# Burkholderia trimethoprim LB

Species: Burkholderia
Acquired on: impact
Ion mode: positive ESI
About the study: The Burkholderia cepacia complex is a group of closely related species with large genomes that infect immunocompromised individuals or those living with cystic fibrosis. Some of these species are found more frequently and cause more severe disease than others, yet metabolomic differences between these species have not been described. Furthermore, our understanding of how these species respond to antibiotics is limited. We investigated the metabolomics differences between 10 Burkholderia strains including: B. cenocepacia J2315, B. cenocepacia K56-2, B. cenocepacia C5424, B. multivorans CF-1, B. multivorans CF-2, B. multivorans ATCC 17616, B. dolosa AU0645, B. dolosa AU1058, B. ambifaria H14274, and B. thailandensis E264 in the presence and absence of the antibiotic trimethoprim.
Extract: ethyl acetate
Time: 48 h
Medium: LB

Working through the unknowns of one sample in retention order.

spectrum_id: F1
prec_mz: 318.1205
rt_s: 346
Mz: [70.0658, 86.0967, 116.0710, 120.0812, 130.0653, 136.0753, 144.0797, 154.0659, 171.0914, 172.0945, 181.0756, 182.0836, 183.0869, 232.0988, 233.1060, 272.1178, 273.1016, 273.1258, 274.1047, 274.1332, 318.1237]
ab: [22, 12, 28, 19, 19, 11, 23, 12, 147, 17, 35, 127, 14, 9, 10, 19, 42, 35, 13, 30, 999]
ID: Ion formula probably C19H16N3O2+. Estimated probability 0.83.
Assigned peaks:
- m/z 318.1237 C19H16N3O2+ (precursor)
- m/z 274.1332 C18H16N3+ (CO2 lost)
- m/z 273.1258 C18H15N3+•
- m/z 273.1016 C18H13N2O+ (CH3NO lost)
- m/z 272.1178 C18H14N3+ (CH2O2 lost)
- m/z 233.1060 C16H13N2+ (C3H3NO2 lost)
- m/z 182.0836 C12H10N2+•
- m/z 181.0756 C12H9N2+
- m/z 171.0914 C11H11N2+
- m/z 144.0797 C10H10N+
- m/z 136.0753 C8H10NO+
- m/z 130.0653 C9H8N+
- m/z 120.0812 C8H10N+
- m/z 70.0658 C4H8N+

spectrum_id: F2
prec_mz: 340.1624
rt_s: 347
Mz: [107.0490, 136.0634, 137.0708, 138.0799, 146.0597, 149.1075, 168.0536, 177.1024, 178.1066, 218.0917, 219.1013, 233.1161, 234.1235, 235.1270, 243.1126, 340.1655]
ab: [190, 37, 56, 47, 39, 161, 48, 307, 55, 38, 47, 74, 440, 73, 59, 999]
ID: Likely formula C19H21N3O3 ([M+H]+, ion C19H22N3O3+). A better scan would help confirm this. Estimated probability 0.75.
Assigned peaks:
- m/z 340.1655 C19H22N3O3+ (precursor)
- m/z 243.1126 C14H15N2O2+ (C5H7NO lost)
- m/z 234.1235 C12H16N3O2+
- m/z 233.1161 C14H17O3+
- m/z 219.1013 C13H15O3+
- m/z 218.0917 C11H12N3O2+
- m/z 177.1024 C10H13N2O+
- m/z 168.0536 C7H8N2O3+•
- m/z 149.1075 C9H13N2+
- m/z 146.0597 C9H8NO+
- m/z 137.0708 C7H9N2O+
- m/z 107.0490 C7H7O+

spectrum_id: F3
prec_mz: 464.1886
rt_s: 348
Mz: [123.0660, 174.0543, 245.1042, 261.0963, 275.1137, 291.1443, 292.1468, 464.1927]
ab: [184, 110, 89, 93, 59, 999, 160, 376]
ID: Ion formula probably C24H26N5O5+. Estimated probability 0.60.
Assigned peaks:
- m/z 464.1927 C24H26N5O5+ (precursor)
- m/z 291.1443 C14H19N4O3+
- m/z 275.1137 C13H15N4O3+
- m/z 174.0543 C10H8NO2+
- m/z 123.0660 C5H7N4+

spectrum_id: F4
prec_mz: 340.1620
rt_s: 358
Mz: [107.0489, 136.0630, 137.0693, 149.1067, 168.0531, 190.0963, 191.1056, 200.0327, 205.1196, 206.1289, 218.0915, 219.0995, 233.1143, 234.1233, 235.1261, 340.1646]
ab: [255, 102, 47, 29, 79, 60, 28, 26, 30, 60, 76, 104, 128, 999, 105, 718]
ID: Likely formula C19H21N3O3 ([M+H]+, ion C19H22N3O3+). Estimated probability 0.81.
Assigned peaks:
- m/z 340.1646 C19H22N3O3+ (precursor)
- m/z 234.1233 C12H16N3O2+
- m/z 219.0995 C11H13N3O2+•
- m/z 218.0915 C11H12N3O2+
- m/z 206.1289 C11H16N3O+
- m/z 190.0963 C10H12N3O+
- m/z 136.0630 C7H8N2O+•
- m/z 107.0489 C7H7O+

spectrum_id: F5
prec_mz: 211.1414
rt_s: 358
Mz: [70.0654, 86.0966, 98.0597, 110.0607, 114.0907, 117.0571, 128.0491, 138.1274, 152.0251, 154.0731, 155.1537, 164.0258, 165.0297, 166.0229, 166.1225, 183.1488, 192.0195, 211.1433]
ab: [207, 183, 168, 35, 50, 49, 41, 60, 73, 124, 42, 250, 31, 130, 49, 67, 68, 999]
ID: Composition C11H19N2O2+; not identified further. Likely class: Carboxylic acids and derivatives. Estimated probability 0.99.
Assigned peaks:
- m/z 211.1433 C11H19N2O2+ (precursor)
- m/z 183.1488 C10H19N2O+ (CO lost)
- m/z 166.1225 C10H16NO+ (CH3NO lost)
- m/z 155.1537 C9H19N2+ (C2O2 lost)
- m/z 154.0731 C7H10N2O2+•
- m/z 138.1274 C9H16N+ (C2H3NO2 lost)
- m/z 117.0571 C8H7N+•
- m/z 114.0907 C6H12NO+ (C5H7NO lost)
- m/z 110.0607 C6H8NO+
- m/z 98.0597 C5H8NO+
- m/z 86.0966 C5H12N+
- m/z 70.0654 C4H8N+

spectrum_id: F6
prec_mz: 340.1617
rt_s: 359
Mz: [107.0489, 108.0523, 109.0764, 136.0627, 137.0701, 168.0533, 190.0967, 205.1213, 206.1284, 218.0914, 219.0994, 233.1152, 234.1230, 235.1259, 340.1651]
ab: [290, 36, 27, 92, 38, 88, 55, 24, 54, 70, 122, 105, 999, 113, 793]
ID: Likely formula C19H21N3O3 ([M+H]+, ion C19H22N3O3+). Estimated probability 0.81.
Assigned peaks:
- m/z 340.1651 C19H22N3O3+ (precursor)
- m/z 234.1230 C12H16N3O2+
- m/z 233.1152 C12H15N3O2+•
- m/z 219.0994 C11H13N3O2+•
- m/z 218.0914 C11H12N3O2+
- m/z 206.1284 C11H16N3O+
- m/z 190.0967 C10H12N3O+
- m/z 107.0489 C7H7O+

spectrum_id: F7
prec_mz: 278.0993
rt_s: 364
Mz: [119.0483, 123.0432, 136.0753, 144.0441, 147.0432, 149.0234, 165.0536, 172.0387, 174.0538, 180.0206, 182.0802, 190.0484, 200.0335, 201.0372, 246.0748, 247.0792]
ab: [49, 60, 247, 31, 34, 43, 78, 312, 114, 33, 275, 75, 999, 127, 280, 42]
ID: Ion formula probably C14H16NO5+. Estimated probability 0.60.
Assigned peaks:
- m/z 246.0748 C13H12NO4+ (CH4O lost)
- m/z 200.0335 C11H6NO3+ (C3H10O2 lost)
- m/z 182.0802 C9H12NO3+ (C5H4O2 lost)
- m/z 174.0538 C10H8NO2+
- m/z 172.0387 C10H6NO2+
- m/z 165.0536 C9H9O3+
- m/z 149.0234 C8H5O3+
- m/z 136.0753 C8H10NO+
- m/z 123.0432 C7H7O2+
- m/z 119.0483 C8H7O+

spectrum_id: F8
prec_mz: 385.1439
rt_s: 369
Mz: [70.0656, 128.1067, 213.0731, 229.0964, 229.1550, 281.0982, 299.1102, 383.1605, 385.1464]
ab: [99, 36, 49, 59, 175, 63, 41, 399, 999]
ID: Low-mass fragments fit 128.1067 C7H14NO+, 70.0656 C4H8N+.

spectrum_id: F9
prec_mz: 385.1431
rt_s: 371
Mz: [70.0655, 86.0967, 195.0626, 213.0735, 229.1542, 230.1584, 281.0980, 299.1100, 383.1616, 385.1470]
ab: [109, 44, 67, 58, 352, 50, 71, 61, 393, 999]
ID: Low-mass fragments fit 86.0967 C5H12N+, 70.0655 C4H8N+.

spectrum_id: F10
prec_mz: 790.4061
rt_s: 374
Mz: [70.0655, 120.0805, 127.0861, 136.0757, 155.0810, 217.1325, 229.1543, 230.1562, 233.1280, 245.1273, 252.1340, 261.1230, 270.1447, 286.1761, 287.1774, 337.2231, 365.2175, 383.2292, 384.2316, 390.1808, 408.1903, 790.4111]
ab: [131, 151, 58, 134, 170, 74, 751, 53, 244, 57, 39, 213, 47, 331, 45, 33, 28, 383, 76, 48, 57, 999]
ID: Likely CCC(C)C(NC(=O)C1CCCN1C(=O)CNC(=O)C1CCCN1C(=O)C(Cc1ccccc1)NC(=O)C1CCCN1C(=O)C(N)Cc1ccc(O)cc1)C(=O)O or a close isomer (C41H55N7O9, [M+H]+). Estimated probability 0.73.
Candidates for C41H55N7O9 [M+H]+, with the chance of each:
- CCC(C)C(NC(=O)C1CCCN1C(=O)CNC(=O)C1CCCN1C(=O)C(Cc1ccccc1)NC(=O)C1CCCN1C(=O)C(N)Cc1ccc(O)cc1)C(=O)O (73%)
- not listed (27%)
Assigned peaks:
- m/z 790.4111 C41H56N7O9+ (precursor)
- m/z 408.1903 C23H26N3O4+
- m/z 390.1808 C23H24N3O3+
- m/z 383.2292 C18H31N4O5+
- m/z 337.2231 C17H29N4O3+
- m/z 270.1447 C12H20N3O4+
- m/z 261.1230 C14H17N2O3+
- m/z 252.1340 C12H18N3O3+
- m/z 245.1273 C14H17N2O2+
- m/z 233.1280 C13H17N2O2+
- m/z 229.1543 C11H21N2O3+
- m/z 217.1325 C13H17N2O+
- m/z 155.0810 C7H11N2O2+
- m/z 136.0757 C8H10NO+
- m/z 127.0861 C6H11N2O+
- m/z 120.0805 C8H10N+
- m/z 70.0655 C4H8N+

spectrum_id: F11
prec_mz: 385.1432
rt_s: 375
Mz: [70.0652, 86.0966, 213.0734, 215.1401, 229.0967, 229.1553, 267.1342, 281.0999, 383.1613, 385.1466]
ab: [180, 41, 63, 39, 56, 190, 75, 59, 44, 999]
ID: Low-mass fragments fit 86.0966 C5H12N+, 70.0652 C4H8N+.

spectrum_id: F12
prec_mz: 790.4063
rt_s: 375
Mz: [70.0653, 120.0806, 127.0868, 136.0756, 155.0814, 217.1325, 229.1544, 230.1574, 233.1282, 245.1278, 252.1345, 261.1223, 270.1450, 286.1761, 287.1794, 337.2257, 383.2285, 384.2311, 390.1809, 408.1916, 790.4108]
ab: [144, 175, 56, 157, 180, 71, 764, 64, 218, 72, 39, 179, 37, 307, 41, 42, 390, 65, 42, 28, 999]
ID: Likely CCC(C)C(NC(=O)C1CCCN1C(=O)CNC(=O)C1CCCN1C(=O)C(Cc1ccccc1)NC(=O)C1CCCN1C(=O)C(N)Cc1ccc(O)cc1)C(=O)O or a close isomer (C41H55N7O9, [M+H]+). Estimated probability 0.73.
Candidates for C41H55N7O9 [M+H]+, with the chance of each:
- CCC(C)C(NC(=O)C1CCCN1C(=O)CNC(=O)C1CCCN1C(=O)C(Cc1ccccc1)NC(=O)C1CCCN1C(=O)C(N)Cc1ccc(O)cc1)C(=O)O (73%)
- not listed (27%)
Assigned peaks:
- m/z 790.4108 C41H56N7O9+ (precursor)
- m/z 390.1809 C23H24N3O3+
- m/z 383.2285 C18H31N4O5+
- m/z 261.1223 C14H17N2O3+
- m/z 252.1345 C12H18N3O3+
- m/z 245.1278 C14H17N2O2+
- m/z 233.1282 C13H17N2O2+
- m/z 229.1544 C11H21N2O3+
- m/z 217.1325 C13H17N2O+
- m/z 155.0814 C7H11N2O2+
- m/z 136.0756 C8H10NO+
- m/z 127.0868 C6H11N2O+
- m/z 120.0806 C8H10N+
- m/z 70.0653 C4H8N+

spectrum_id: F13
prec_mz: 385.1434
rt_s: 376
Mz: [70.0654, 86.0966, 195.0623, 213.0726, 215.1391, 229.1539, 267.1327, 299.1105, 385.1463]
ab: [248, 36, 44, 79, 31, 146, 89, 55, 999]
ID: Low-mass fragments fit 86.0966 C5H12N+, 70.0654 C4H8N+.

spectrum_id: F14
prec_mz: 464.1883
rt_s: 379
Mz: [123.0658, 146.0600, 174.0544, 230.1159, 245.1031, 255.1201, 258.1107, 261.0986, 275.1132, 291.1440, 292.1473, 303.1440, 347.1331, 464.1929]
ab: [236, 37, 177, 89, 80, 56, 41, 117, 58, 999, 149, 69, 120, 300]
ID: Ion formula probably C24H26N5O5+. Estimated probability 0.60.
Assigned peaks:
- m/z 464.1929 C24H26N5O5+ (precursor)
- m/z 303.1440 C15H19N4O3+
- m/z 291.1440 C14H19N4O3+
- m/z 275.1132 C13H15N4O3+
- m/z 261.0986 C12H13N4O3+
- m/z 245.1031 C12H13N4O2+
- m/z 174.0544 C10H8NO2+

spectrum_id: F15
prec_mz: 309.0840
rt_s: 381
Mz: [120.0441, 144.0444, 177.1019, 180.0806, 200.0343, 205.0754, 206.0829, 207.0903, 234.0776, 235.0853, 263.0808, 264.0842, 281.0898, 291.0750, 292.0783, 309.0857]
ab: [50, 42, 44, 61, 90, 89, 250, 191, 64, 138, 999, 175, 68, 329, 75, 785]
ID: [M+H]+ of C17H12N2O4, probably Flazin, O=C(O)c1cc2c([nH]c3ccccc32)c(-c2ccc(CO)o2)n1. Likely class: Harmala alkaloids. Estimated probability 0.80.
Candidates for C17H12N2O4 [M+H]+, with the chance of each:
- Flazin, O=C(O)c1cc2c([nH]c3ccccc32)c(-c2ccc(CO)o2)n1 (80%)
- not listed (20%)
Assigned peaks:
- m/z 309.0857 C17H13N2O4+ (precursor)
- m/z 291.0750 C17H11N2O3+ (H2O lost)
- m/z 263.0808 C16H11N2O2+ (CH2O2 lost)
- m/z 235.0853 C15H11N2O+ (C2H2O3 lost)
- m/z 206.0829 C14H10N2+•
- m/z 205.0754 C14H9N2+
- m/z 200.0343 C11H6NO3+
- m/z 180.0806 C13H10N+
- m/z 144.0444 C9H6NO+
- m/z 120.0441 C7H6NO+

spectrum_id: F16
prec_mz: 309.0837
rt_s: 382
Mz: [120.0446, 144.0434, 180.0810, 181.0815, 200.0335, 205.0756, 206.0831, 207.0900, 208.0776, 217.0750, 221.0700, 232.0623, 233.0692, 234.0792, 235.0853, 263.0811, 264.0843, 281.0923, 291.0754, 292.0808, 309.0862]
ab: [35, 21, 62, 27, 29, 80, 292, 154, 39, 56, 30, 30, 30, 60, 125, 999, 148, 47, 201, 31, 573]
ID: [M+H]+ of C17H12N2O4, probably Flazin, O=C(O)c1cc2c([nH]c3ccccc32)c(-c2ccc(CO)o2)n1. Likely class: Harmala alkaloids. Estimated probability 0.81.
Candidates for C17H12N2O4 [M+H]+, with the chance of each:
- Flazin, O=C(O)c1cc2c([nH]c3ccccc32)c(-c2ccc(CO)o2)n1 (81%)
- not listed (19%)
Assigned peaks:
- m/z 309.0862 C17H13N2O4+ (precursor)
- m/z 291.0754 C17H11N2O3+ (H2O lost)
- m/z 281.0923 C16H13N2O3+ (CO lost)
- m/z 263.0811 C16H11N2O2+ (CH2O2 lost)
- m/z 235.0853 C15H11N2O+ (C2H2O3 lost)
- m/z 217.0750 C15H9N2+ (C2H4O4 lost)
- m/z 206.0831 C14H10N2+•
- m/z 205.0756 C14H9N2+
- m/z 180.0810 C13H10N+
